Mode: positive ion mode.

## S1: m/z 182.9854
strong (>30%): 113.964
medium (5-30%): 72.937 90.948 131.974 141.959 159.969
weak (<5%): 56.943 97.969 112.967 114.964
Likely inorganic or metal-containing ion. Retention 128 s.

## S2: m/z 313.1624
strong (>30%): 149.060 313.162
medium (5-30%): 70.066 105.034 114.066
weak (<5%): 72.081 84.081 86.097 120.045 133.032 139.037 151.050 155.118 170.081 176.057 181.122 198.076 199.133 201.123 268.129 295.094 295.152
Formula candidates: C12H21N6O4+ (score 0.84, explains 88%). If right, neutral C12H20N6O4, [M+H]+. Under C12H21N6O4+: fragment formulas: 201.123 C9H17N2O3+, 198.076 C9H12NO4+, 170.081 C8H12NO3+, 114.066 C4H8N3O+, 105.034 C7H5O+, 86.097 C5H12N+, 70.066 C4H8N+. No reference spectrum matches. Retention 128 s.

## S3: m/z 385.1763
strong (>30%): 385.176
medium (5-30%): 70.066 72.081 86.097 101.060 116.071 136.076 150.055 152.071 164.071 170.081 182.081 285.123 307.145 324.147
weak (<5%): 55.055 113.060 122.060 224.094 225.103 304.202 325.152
Formula candidates: C21H25N2O5+ (score 0.82, explains 92%). If right, neutral C21H24N2O5, [M+H]+. Under C21H25N2O5+: main product ions: 307.145 C19H19N2O2+, 285.123 C16H17N2O3+, 225.103 C14H13N2O+, 182.081 C9H12NO3+, 170.081 C8H12NO3+, 164.071 C9H10NO2+, 152.071 C8H10NO2+, 150.055 C8H8NO2+, 136.076 C8H10NO+, 122.060 C7H8NO+, 116.071 C5H10NO2+, 113.060 C6H9O2+, 101.060 C5H9O2+, 86.097 C5H12N+, 72.081 C4H10N+, 70.066 C4H8N+, 55.055 C4H7+. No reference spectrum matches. Retention 129 s.

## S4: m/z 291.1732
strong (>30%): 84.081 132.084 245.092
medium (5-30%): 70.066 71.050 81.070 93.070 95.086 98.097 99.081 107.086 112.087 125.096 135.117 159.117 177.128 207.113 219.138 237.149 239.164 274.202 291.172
C13H27N2O3S+; most likely C13H26N2O3S as [M+H]+. No structure assigned. Class: Carboxylic acids and derivatives. A better scan would help confirm this. Retention 129 s.
Peaks: 291.172: C13H27N2O3S+ precursor; 177.128: C12H17O+; 159.117: C12H15+; 135.117: C10H15+; 132.084: C6H14NS+; 125.096: C8H13O+; 107.086: C8H11+; 99.081: C6H11O+; 98.097: C6H12N+; 95.086: C7H11+; 93.070: C7H9+; 84.081: C5H10N+; 81.070: C6H9+; 71.050: C4H7O+; 70.066: C4H8N+

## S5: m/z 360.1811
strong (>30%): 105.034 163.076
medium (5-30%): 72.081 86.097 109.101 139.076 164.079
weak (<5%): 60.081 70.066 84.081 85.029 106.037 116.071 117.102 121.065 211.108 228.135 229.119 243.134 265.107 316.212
Tentatively Di(propylene glycol) dibenzoate, CC(COCC(C)OC(=O)c1ccccc1)OC(=O)c1ccccc1 (C20H22O5, [M+NH4]+). Class: Benzene and substituted derivatives. Retention 130 s.
Peaks: 163.076: C10H11O2+; 139.076: C8H11O2+; 109.101: C8H13+; 105.034: C7H5O+
Ranked candidates for C20H22O5 [M+NH4]+: 0.60 Di(propylene glycol) dibenzoate, CC(COCC(C)OC(=O)c1ccccc1)OC(=O)c1ccccc1; 0.14 2-(2-benzoyloxypropoxy)propyl benzoate, CC(COC(=O)c1ccccc1)OCC(C)OC(=O)c1ccccc1; 0.06 2-(1-benzoyloxypropan-2-yloxy)propyl benzoate, CC(COC(=O)c1ccccc1)OC(C)COC(=O)c1ccccc1; 0.04 3-(3-benzoyloxypropoxy)propyl benzoate, O=C(OCCCOCCCOC(=O)c1ccccc1)c1ccccc1; 0.16 other

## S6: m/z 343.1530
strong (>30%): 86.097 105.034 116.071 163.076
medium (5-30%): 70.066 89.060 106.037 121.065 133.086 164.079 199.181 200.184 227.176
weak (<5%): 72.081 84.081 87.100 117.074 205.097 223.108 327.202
By mass alone: 133.086 C6H13O3+, 121.065 C8H9O+, 116.071 C5H10NO2+, 89.060 C4H9O2+, 86.097 C5H12N+, 70.066 C4H8N+. No confident formula. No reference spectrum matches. Retention 130 s.

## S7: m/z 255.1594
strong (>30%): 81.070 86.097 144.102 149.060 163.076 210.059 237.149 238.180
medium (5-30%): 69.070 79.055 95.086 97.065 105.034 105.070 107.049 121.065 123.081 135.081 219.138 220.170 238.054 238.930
Precursor loses H2O to 237.149, 2 H2O to 219.138. By mass alone: 135.081 C9H11O+, 123.081 C8H11O+, 121.065 C8H9O+, 107.049 C7H7O+, 105.070 C8H9+, 97.065 C6H9O+, 95.086 C7H11+, 86.097 C5H12N+, 81.070 C6H9+, 79.055 C6H7+, 69.070 C5H9+. No confident formula. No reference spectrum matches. Retention 130 s.

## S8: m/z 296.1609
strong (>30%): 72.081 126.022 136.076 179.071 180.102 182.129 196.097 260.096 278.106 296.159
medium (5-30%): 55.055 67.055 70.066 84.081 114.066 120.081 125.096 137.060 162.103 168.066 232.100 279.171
By mass alone: 168.066 C8H10NO3+, 162.103 C9H12N3+, 137.060 C8H9O2+, 136.076 C8H10NO+, 125.096 C8H13O+, 120.081 C8H10N+, 114.066 C4H8N3O+, 84.081 C5H10N+, 72.081 C4H10N+, 70.066 C4H8N+, 67.055 C5H7+. No confident formula. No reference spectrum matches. Retention 130 s.

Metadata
Species: Mus musculus
Mass spectrometer: Q Exactive
Study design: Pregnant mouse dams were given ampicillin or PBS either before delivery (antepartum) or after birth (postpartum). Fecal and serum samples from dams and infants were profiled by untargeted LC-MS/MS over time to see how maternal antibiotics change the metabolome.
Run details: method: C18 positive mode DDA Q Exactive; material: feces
Study: Maternal Infant Mouse Antibiotics
